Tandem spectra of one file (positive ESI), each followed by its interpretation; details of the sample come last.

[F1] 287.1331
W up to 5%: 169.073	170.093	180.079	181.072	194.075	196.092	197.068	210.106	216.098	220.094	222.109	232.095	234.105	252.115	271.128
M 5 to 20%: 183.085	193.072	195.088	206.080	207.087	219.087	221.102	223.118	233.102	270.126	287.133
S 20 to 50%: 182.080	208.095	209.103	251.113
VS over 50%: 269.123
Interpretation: Losses from the precursor: H2O to 269.123, 2 H2O to 251.113, 3 H2O to 233.102. Candidate ion formulas, none certain: C11H19N4O5+, score 0.53. Top candidate: [M+H]+ of C11H18N4O5. Assuming C11H19N4O5+: main product ions: 269.123 C11H17N4O4+, 251.113 C11H15N4O3+, 233.102 C11H13N4O2+, 223.118 C10H15N4O2+, 221.102 C10H13N4O2+, 220.094 C7H14N3O5+, 219.087 C10H11N4O2+, 209.103 C9H13N4O2+, 207.087 C9H11N4O2+, 195.088 C8H11N4O2+, 193.072 C8H9N4O2+, 182.080 C9H12NO3+, 170.093 C7H12N3O2+. Retention time: 187 s.

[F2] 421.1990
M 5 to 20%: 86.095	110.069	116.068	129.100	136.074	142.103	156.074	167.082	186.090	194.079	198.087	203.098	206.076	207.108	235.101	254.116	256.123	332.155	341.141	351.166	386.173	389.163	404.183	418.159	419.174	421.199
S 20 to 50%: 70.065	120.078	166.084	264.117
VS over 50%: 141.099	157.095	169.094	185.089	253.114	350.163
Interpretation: Small ions: 86.095 C5H12N+, 70.065 C4H8N+. Possible markers: 70.065 (proline immonium). Retention time: 187 s.

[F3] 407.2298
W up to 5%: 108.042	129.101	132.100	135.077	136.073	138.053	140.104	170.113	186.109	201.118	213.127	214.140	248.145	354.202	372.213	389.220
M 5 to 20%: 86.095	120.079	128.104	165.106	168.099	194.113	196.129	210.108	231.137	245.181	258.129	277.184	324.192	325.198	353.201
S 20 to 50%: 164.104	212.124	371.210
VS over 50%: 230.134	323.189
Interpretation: Losses from the precursor: 2 H2O to 371.210, 3 H2O to 353.201. Small ions: 86.095 C5H12N+. Candidate ion formulas, none certain: C17H35N4O5S+, score 0.18. Retention time: 188 s.

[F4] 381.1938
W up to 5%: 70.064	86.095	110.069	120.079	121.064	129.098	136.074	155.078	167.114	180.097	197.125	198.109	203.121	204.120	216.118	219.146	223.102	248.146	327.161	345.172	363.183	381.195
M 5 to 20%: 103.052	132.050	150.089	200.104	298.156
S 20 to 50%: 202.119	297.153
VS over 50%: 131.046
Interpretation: Candidate ion formulas, none certain: C18H29N4O3S+, score 0.11. Retention time: 189 s.

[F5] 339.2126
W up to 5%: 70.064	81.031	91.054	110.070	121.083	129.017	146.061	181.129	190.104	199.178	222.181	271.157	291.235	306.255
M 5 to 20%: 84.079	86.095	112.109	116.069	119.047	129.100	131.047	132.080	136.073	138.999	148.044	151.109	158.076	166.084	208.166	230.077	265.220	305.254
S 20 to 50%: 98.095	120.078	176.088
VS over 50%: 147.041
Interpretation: Small ions: 116.069 C5H10NO2+, 98.095 C6H12N+, 86.095 C5H12N+, 84.079 C5H10N+. Retention time: 189 s.

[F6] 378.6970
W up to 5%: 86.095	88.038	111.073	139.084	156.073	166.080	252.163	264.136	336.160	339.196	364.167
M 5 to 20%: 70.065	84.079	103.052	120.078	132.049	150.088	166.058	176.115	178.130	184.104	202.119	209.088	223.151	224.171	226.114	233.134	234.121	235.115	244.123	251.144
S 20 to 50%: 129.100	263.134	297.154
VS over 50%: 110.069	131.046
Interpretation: Small ions: 84.079 C5H10N+, 70.065 C4H8N+. Possible markers: 84.079 (lysine or pipecolate immonium). Retention time: 191 s.

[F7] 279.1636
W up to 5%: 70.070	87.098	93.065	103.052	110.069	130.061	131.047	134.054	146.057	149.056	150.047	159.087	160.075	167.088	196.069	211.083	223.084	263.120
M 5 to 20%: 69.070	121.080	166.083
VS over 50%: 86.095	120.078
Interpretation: Small ions: 86.095 C5H12N+, 69.070 C5H9+. Possible markers: 86.095 (leucine or isoleucine immonium). Retention time: 198 s.

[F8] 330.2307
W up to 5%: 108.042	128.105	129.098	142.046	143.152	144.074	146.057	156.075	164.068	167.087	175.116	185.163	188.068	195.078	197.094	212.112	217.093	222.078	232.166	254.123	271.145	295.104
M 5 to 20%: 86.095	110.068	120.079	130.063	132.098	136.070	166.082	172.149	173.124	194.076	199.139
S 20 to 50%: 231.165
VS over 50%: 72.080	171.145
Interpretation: Small ions: 86.095 C5H12N+, 72.080 C4H10N+. Retention time: 198 s.

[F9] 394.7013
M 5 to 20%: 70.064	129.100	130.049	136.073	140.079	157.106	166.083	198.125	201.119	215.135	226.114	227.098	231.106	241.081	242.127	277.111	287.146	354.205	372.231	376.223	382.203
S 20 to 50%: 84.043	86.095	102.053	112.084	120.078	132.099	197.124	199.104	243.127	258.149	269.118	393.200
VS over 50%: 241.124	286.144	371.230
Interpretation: Small ions: 86.095 C5H12N+, 70.064 C4H8N+. Possible markers: 86.095 (leucine or isoleucine immonium). Retention time: 200 s.

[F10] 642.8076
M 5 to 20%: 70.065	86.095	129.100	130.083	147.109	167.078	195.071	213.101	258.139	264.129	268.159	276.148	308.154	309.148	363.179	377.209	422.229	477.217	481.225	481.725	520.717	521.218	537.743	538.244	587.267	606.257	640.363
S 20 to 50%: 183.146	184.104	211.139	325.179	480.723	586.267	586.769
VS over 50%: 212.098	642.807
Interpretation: Small ions: 86.095 C5H12N+, 70.065 C4H8N+. Retention time: 201 s.

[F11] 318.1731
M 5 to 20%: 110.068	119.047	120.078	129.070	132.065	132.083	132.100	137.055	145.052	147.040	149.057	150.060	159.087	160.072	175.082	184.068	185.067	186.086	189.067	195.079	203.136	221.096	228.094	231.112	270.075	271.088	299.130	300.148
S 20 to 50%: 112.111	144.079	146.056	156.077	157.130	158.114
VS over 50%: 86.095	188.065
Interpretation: Small ions: 132.065 C5H10NO3+, 112.111 C7H14N+, 86.095 C5H12N+. Possible markers: 86.095 (leucine or isoleucine immonium). Retention time: 207 s.

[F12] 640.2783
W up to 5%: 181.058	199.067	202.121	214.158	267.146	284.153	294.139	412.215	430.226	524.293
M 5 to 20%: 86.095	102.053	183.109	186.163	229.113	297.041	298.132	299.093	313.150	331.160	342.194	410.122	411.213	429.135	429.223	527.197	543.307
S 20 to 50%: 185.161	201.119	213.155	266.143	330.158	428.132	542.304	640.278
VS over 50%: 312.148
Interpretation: Losses from the precursor: H3PO4 to 542.304. Small ions: 102.053 C4H8NO2+, 86.095 C5H12N+. Retention time: 210 s.

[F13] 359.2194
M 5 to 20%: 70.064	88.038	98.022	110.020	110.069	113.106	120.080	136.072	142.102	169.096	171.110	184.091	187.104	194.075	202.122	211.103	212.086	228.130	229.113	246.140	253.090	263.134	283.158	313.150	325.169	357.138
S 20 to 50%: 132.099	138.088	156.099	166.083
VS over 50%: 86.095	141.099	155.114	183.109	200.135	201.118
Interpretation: Small ions: 113.106 C6H13N2+, 88.038 C3H6NO2+, 86.095 C5H12N+, 70.064 C4H8N+. Possible markers: 86.095 (leucine or isoleucine immonium). Retention time: 210 s.

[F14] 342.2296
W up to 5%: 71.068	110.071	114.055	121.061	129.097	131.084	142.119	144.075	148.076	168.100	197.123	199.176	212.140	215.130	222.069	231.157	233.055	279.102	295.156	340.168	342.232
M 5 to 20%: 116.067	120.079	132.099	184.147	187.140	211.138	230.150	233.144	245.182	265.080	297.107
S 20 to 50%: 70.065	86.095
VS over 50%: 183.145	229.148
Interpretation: Best ion formula, uncertain: C18H32NO5+. This spectrum alone may not be enough to confirm it. Much of the strong signal is not assigned to this ion. Retention time: 212 s.

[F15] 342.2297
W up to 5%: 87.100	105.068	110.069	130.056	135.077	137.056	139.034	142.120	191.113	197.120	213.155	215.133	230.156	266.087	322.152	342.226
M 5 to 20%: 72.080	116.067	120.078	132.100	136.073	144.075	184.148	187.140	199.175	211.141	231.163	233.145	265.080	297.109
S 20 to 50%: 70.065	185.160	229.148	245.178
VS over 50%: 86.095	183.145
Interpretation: Small ions: 86.095 C5H12N+, 72.080 C4H10N+, 70.065 C4H8N+. Possible markers: 86.095 (leucine or isoleucine immonium), 70.065 (proline immonium). Retention time: 213 s.

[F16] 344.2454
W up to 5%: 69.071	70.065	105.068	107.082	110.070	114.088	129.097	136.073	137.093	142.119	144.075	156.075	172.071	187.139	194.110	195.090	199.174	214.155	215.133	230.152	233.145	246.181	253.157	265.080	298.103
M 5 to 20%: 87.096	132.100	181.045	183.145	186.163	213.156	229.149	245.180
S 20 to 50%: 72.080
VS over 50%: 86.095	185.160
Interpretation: Small ions: 86.095 C5H12N+, 72.080 C4H10N+. Possible markers: 86.095 (leucine or isoleucine immonium). Retention time: 214 s.

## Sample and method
Source given for the study: food metagenome
MS platform: maXis
Extract: ethanol-water
Method: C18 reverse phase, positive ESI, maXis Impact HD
Material: food
Study: GFOP - Food - Plate1-26;28
Keywords: Food, Global FoodOmics, GFOP, Beverage
Accession: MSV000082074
